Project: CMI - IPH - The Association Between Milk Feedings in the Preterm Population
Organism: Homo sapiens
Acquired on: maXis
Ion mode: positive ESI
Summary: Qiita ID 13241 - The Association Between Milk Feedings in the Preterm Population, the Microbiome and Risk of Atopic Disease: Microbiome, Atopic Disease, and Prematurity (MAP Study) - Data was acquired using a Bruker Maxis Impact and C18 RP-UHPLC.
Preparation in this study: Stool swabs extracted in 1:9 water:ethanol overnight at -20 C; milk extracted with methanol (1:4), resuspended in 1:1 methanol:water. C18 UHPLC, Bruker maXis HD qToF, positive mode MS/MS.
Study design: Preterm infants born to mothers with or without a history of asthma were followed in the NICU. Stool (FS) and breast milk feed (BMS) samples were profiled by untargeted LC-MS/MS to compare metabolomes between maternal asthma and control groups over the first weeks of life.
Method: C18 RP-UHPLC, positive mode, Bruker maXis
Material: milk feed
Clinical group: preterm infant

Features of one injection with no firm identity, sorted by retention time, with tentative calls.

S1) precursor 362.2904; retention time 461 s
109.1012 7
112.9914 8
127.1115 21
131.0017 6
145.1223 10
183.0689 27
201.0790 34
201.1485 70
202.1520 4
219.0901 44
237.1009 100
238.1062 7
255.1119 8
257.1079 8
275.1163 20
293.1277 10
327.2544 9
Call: Tentative composition C19H40NO5+. Much of the strong signal is not assigned to this ion.

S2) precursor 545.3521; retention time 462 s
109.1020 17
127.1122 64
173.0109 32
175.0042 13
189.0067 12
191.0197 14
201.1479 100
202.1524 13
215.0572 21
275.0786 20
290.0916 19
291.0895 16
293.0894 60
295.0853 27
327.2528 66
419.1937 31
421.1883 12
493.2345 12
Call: Low-mass fragments fit 127.1122 C8H15O+.

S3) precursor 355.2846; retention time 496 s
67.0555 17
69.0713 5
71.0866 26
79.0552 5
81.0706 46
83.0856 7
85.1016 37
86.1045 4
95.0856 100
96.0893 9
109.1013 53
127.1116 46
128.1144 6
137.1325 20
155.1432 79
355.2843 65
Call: Likely formula C21H40O5 ([M+H-H2O]+, ion C21H39O4+). Class: Glycerolipids. (p = 0.73).
Peak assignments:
355.2843 precursor
155.1432 C10H19O+
137.1325 C10H17+
127.1116 C8H15O+
109.1013 C8H13+
95.0856 C7H11+
85.1016 C6H13+
83.0856 C6H11+
81.0706 C6H9+
79.0552 C6H7+
